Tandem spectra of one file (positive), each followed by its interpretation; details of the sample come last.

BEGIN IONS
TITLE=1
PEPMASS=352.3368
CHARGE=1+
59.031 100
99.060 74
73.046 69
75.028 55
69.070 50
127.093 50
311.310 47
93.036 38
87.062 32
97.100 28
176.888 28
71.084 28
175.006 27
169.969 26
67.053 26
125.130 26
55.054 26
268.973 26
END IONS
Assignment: Low-mass fragments fit 97.100 C7H13+, 69.070 C5H9+, 67.053 C5H7+, 55.054 C4H7+. Formula: undetermined. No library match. Retention time: 6.6 min.

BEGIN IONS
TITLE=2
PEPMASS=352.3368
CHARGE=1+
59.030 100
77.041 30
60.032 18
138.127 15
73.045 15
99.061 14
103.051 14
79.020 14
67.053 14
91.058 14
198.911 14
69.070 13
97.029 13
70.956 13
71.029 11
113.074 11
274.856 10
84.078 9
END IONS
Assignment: Low-mass fragments fit 138.127 C9H16N+, 69.070 C5H9+, 67.053 C5H7+. Formula: undetermined. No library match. Retention time: 6.7 min.

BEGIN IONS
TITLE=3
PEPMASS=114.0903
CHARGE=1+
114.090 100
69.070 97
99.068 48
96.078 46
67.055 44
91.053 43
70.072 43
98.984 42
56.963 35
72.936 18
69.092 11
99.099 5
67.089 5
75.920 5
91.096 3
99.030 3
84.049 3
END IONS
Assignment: Composition C6H12NO+; not identified further. Retention time: 6.7 min.

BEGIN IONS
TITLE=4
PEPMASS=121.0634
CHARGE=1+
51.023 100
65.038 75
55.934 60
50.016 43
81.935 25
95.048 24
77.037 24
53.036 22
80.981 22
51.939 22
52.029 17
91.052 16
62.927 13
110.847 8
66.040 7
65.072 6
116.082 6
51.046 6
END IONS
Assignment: Best ion formula, uncertain: C8H9O+. This scan alone may not settle the call. (p = 0.86). Retention time: 6.8 min.
Peak assignments: 95.048 C6H7O+; 91.052 C7H7+; 77.037 C6H5+; 65.038 C5H5+; 51.023 C4H3+

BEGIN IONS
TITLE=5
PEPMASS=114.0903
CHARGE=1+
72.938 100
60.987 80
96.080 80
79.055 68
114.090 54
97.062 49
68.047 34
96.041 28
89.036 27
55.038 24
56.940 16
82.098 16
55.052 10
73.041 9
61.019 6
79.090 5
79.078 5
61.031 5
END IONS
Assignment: Composition C6H12NO+; not identified further. Some main peaks are unassigned, so the spectrum may be mixed. Retention time: 6.8 min.

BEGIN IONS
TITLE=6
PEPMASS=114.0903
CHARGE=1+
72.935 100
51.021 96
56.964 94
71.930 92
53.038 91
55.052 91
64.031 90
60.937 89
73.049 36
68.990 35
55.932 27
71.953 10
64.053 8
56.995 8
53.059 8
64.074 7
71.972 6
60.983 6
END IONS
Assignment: Composition C6H12NO+; not identified further. Some main peaks are unassigned, so the spectrum may be mixed. Retention time: 6.8 min.

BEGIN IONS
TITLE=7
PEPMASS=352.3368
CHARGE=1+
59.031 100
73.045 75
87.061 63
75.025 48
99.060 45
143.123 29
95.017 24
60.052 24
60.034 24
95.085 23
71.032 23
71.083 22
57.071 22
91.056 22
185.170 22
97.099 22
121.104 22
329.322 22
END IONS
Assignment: Low-mass fragments fit 97.099 C7H13+, 95.085 C7H11+. Formula: undetermined. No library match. Retention time: 6.8 min.

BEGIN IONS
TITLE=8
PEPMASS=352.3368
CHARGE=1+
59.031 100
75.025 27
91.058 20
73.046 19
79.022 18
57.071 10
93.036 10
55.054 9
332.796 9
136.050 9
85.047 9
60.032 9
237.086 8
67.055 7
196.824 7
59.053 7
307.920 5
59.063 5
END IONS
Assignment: Low-mass fragments fit 67.055 C5H7+, 55.054 C4H7+. Formula: undetermined. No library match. Retention time: 6.9 min.

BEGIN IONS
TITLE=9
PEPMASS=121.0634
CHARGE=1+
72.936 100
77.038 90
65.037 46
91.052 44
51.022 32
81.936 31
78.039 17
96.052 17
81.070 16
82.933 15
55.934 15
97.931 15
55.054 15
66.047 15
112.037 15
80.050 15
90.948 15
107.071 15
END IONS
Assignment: Best ion formula, uncertain: C8H9O+. Some main peaks are unassigned, so the spectrum may be mixed. Retention time: 6.9 min.

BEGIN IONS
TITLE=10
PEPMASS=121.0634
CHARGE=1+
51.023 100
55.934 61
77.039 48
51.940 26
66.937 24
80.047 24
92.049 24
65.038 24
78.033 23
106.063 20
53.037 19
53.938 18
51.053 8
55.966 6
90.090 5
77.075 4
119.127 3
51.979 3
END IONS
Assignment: Best ion formula, uncertain: C8H9O+. Retention time: 6.9 min.

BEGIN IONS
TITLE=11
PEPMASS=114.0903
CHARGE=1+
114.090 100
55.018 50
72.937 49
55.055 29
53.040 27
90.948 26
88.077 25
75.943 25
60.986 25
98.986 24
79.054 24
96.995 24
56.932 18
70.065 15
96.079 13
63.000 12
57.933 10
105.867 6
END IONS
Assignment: Likely formula C6H11NO ([M+H]+, ion C6H12NO+). Retention time: 6.9 min.

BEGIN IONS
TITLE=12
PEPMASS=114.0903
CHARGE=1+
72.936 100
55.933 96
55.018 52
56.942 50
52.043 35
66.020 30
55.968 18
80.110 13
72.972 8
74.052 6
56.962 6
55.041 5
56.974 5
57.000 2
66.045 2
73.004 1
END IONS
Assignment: Best ion formula, uncertain: C6H12NO+. Some main peaks are unassigned, so the spectrum may be mixed. Retention time: 6.9 min.

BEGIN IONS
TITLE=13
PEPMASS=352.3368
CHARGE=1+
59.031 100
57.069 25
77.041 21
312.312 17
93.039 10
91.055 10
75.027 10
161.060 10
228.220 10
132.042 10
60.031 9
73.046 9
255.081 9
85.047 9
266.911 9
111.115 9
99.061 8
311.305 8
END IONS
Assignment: Low-mass fragments fit 111.115 C8H15+, 57.069 C4H9+. Formula: undetermined. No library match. Retention time: 6.9 min.

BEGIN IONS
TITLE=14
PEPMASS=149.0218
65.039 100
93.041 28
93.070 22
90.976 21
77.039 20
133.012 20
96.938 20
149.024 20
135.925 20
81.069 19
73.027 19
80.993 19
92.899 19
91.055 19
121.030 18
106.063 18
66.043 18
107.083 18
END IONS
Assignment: Best ion formula, uncertain: C8H5O3+. Some main peaks are unassigned, so the spectrum may be mixed. Retention time: 7.0 min.

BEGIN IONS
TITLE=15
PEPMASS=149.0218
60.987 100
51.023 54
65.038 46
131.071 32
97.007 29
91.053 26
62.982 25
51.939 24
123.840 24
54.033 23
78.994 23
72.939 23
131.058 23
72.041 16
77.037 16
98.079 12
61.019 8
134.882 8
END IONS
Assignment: Best ion formula, uncertain: C8H5O3+. This scan alone may not settle the call. Some main peaks are unassigned, so the spectrum may be mixed. Retention time: 7.0 min.

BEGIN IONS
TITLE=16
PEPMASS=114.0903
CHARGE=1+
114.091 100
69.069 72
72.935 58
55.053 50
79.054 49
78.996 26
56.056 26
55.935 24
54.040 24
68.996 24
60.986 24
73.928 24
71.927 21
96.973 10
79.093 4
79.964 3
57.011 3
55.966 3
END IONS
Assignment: Composition C6H12NO+; not identified further. Retention time: 7.0 min.

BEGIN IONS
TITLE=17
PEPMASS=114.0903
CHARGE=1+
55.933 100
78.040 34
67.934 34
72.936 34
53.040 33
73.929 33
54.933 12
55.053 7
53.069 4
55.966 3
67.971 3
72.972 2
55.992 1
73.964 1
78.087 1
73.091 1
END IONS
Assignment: Composition C6H12NO+; not identified further. Some main peaks are unassigned, so the spectrum may be mixed. Retention time: 7.0 min.

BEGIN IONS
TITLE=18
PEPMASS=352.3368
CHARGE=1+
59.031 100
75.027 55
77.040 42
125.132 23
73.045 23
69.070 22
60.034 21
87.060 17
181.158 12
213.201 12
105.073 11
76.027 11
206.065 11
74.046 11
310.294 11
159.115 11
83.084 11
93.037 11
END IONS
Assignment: Low-mass fragments fit 125.132 C9H17+, 83.084 C6H11+, 69.070 C5H9+. Formula: undetermined. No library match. Retention time: 7.0 min.

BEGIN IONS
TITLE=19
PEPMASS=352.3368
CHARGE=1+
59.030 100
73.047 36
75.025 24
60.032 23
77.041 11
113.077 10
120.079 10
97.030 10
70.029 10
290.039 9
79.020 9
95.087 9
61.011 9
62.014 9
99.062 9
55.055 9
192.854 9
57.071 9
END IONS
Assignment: Low-mass fragments fit 120.079 C8H10N+, 70.029 C3H4NO+, 55.055 C4H7+. Formula: undetermined. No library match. Retention time: 7.1 min.

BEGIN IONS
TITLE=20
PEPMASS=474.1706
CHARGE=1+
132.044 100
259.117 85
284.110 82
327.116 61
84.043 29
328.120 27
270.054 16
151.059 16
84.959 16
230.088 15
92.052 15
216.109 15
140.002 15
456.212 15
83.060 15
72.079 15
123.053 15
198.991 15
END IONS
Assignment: Likely formula C20H23N7O7 ([M+H]+, ion C20H24N7O7+). (p = 1.00). Retention time: 7.1 min.
Peak assignments: 284.110 C13H18NO6+; 132.044 C8H6NO+; 84.043 C4H6NO+; 83.060 C4H7N2+; 72.079 C4H10N+
Structure candidates for C20H23N7O7 [M+H]+, most likely first: Folinic acid, Nc1nc(=O)c2c([nH]1)NCC(CNc1ccc(C(=O)NC(CCC(=O)O)C(=O)O)cc1)N2C=O 0.30; CN1C(=O)c2nc(N)nc(=O)n2CC1CNc1ccc(C(=O)NC(CCC(=O)O)C(=O)O)cc1 0.27; 10-Formyltetrahydrofolate, Nc1nc2c(c(=O)[nH]1)NC(CN(C=O)c1ccc(C(=O)NC(CCC(=O)O)C(=O)O)cc1)CN2 0.11; Nc1nc(O)c2c(n1)NC(CNc1ccc(C(=O)NC(CCC(=O)O)C(=O)O)cc1)CN2C=O 0.07; none of these 0.25

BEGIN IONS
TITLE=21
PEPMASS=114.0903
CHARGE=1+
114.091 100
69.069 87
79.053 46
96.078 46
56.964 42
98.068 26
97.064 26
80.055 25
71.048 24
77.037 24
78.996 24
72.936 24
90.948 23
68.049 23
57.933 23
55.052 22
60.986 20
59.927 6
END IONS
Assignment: Likely formula C6H11NO ([M+H]+, ion C6H12NO+). Retention time: 7.1 min.

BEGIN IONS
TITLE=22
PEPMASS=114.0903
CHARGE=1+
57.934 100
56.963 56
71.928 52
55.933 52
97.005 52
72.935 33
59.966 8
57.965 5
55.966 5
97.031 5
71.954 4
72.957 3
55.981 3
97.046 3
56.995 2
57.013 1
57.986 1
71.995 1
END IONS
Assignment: Reads as inorganic or metal-containing ion. (p = 0.80). Retention time: 7.1 min.

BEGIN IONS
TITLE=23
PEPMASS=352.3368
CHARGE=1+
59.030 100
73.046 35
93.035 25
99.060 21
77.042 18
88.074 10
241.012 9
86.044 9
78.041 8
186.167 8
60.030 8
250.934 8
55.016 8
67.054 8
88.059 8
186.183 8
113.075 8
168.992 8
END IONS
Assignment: Low-mass fragments fit 88.074 C4H10NO+, 67.054 C5H7+, 55.016 C3H3O+. Formula: undetermined. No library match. Retention time: 7.1 min.

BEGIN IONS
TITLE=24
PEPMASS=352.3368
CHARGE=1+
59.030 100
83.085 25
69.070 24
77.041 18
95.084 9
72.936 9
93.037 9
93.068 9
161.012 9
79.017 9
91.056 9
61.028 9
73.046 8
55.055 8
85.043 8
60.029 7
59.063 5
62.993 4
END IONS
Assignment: Low-mass fragments fit 83.085 C6H11+, 79.017 C5H3O+, 69.070 C5H9+, 61.028 C2H5O2+. Formula: undetermined. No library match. Retention time: 7.2 min.

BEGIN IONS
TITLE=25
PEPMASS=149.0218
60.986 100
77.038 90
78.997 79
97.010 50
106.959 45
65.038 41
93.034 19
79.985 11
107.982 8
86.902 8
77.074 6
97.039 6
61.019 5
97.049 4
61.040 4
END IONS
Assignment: Best ion formula, uncertain: C8H5O3+. This scan alone may not settle the call. Some main peaks are unassigned, so the spectrum may be mixed. Retention time: 7.2 min.

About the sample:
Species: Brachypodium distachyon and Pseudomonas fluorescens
Acquired on: 6520 Quadrupole Time-of-Flight LC/MS
Preparation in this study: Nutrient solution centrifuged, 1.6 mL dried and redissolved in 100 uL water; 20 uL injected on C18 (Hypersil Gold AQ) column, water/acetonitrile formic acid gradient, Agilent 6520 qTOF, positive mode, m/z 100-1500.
Material: plant growth solution
Strain: Bd21 and SBW25
Title: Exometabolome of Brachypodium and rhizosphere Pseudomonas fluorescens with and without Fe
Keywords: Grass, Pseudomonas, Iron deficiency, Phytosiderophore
